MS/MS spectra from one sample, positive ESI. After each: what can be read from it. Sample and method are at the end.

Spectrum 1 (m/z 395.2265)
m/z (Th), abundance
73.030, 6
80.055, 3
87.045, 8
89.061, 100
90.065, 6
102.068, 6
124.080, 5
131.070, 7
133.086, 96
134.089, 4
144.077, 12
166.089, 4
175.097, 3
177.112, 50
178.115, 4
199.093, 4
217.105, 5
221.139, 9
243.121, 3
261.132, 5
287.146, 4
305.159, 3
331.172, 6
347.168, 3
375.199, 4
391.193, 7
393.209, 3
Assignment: Reads as magnesium adduct ion (MgC18H33N3O5+). Confidence 0.52. Retention 3.8 min.

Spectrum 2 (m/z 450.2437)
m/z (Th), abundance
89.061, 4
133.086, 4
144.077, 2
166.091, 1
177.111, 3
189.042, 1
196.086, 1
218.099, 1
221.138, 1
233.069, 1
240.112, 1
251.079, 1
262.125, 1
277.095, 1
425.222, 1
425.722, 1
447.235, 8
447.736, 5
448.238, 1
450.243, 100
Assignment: Low-mass fragments fit 144.077 C5H10N3O2+, 133.086 C6H13O3+. Commonly read as 133.086 (polyethylene glycol unit), though other structures fit. Retention 3.9 min.

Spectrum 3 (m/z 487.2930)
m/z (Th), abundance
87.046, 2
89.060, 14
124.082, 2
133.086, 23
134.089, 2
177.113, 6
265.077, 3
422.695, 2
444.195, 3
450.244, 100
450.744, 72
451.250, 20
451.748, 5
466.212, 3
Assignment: Low-mass fragments fit 133.086 C6H13O3+, 89.060 C4H9O2+. Commonly read as 133.086 (polyethylene glycol unit), though other structures fit. Retention 3.9 min.

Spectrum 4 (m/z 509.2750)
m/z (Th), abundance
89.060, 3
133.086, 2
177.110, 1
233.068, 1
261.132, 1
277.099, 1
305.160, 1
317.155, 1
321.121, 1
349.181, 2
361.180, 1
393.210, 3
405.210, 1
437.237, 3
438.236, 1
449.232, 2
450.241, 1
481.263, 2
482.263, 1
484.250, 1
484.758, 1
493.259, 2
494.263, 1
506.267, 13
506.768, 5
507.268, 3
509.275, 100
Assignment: Low-mass fragments fit 133.086 C6H13O3+, 89.060 C4H9O2+. Commonly read as 133.086 (polyethylene glycol unit), 89.060 (polyethylene glycol unit), though other structures fit. Retention 3.9 min.

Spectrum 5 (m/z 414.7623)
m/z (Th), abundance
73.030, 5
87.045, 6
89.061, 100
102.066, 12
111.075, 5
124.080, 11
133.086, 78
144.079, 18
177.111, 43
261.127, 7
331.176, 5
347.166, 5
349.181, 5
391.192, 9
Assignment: Low-mass fragments fit 133.086 C6H13O3+, 102.066 C3H8N3O+. Commonly read as 133.086 (polyethylene glycol unit), though other structures fit. Retention 3.9 min.

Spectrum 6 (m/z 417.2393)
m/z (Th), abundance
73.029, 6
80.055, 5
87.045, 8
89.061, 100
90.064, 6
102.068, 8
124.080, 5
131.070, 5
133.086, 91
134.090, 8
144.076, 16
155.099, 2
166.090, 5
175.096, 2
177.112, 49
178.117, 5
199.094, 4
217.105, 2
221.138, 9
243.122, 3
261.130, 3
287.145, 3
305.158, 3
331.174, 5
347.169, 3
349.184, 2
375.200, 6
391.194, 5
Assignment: Reads as magnesium adduct ion (MgC13H37N4O9+). Confidence 0.59. Retention 3.8 min.

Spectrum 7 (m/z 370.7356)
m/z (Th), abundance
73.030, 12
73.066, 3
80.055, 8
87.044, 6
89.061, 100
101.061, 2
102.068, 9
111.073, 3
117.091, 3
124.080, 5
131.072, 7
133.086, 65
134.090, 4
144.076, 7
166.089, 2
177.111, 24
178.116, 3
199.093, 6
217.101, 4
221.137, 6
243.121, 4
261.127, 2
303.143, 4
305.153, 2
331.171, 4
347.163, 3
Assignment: Low-mass fragments fit 144.076 C5H10N3O2+, 133.086 C6H13O3+, 87.044 C4H7O2+. Commonly read as 133.086 (polyethylene glycol unit), though other structures fit. Retention 3.7 min.

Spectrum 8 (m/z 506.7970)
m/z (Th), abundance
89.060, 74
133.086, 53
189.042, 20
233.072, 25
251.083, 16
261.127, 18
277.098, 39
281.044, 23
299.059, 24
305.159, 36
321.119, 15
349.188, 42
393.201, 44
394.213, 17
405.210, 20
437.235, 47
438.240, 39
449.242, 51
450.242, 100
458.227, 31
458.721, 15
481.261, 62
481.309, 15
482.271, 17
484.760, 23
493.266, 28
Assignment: Low-mass fragments fit 133.086 C6H13O3+, 89.060 C4H9O2+. Commonly read as 133.086 (polyethylene glycol unit), 89.060 (polyethylene glycol unit), though other structures fit. Retention 3.9 min.

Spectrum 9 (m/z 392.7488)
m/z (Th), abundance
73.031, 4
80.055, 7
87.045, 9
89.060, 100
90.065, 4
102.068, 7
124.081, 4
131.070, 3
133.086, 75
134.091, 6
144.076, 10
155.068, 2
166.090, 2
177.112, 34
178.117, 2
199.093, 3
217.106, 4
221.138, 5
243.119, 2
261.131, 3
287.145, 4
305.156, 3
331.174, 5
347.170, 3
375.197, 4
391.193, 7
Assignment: Low-mass fragments fit 144.076 C5H10N3O2+, 133.086 C6H13O3+. Commonly read as 133.086 (polyethylene glycol unit), though other structures fit. Retention 3.8 min.

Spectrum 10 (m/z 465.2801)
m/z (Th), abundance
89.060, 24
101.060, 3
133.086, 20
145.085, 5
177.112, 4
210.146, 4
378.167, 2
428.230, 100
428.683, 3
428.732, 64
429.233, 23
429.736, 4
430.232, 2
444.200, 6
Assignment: Low-mass fragments fit 145.085 C7H13O3+, 133.086 C6H13O3+, 89.060 C4H9O2+. Commonly read as 133.086 (polyethylene glycol unit), 89.060 (polyethylene glycol unit), though other structures fit. Retention 3.8 min.

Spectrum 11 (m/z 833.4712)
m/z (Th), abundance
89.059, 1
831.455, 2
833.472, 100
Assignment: Tentative composition C36H74NaO19+. A better scan would help confirm this. Retention 3.9 min.

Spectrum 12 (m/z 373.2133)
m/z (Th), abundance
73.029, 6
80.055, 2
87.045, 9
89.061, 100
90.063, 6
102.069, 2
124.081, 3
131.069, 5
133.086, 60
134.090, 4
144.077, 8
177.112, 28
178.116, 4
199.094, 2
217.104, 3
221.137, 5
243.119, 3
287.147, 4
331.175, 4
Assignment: Reads as magnesium adduct ion (MgC17H35NO4S+). Confidence 0.54. Retention 3.7 min.

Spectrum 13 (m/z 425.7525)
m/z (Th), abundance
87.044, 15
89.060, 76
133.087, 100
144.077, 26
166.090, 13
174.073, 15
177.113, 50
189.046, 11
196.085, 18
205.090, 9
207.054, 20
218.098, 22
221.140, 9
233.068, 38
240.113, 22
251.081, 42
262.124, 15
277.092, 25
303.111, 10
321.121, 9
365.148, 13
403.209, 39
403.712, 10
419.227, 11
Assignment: Low-mass fragments fit 144.077 C5H10N3O2+, 89.060 C4H9O2+, 87.044 C4H7O2+. Commonly read as 89.060 (polyethylene glycol unit), though other structures fit. Retention 3.9 min.

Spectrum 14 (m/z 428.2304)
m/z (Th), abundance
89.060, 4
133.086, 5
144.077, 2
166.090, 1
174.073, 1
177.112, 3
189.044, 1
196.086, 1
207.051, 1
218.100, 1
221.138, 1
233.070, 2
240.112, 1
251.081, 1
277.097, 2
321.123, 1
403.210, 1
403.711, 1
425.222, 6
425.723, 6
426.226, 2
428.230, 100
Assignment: Low-mass fragments fit 144.077 C5H10N3O2+, 133.086 C6H13O3+. Commonly read as 133.086 (polyethylene glycol unit), though other structures fit. Retention 3.8 min.

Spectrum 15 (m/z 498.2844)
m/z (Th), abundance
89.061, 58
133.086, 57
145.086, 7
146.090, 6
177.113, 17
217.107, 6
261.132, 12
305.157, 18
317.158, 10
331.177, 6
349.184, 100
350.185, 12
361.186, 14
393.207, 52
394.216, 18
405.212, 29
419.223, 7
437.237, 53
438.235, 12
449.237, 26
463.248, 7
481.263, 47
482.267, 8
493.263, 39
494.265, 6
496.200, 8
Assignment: Low-mass fragments fit 145.086 C7H13O3+, 133.086 C6H13O3+. Commonly read as 133.086 (polyethylene glycol unit), though other structures fit. Retention 3.9 min.

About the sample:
Source given for the study: Marine Sediment
Mass spectrometer: impact
Extract: 50% methanol
Method: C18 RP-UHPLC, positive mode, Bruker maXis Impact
Material: marine reef sediment
Data set: SEED Sediment Samples Dec 2018
Tags: Marine Sediment, Reef, Soil
MassIVE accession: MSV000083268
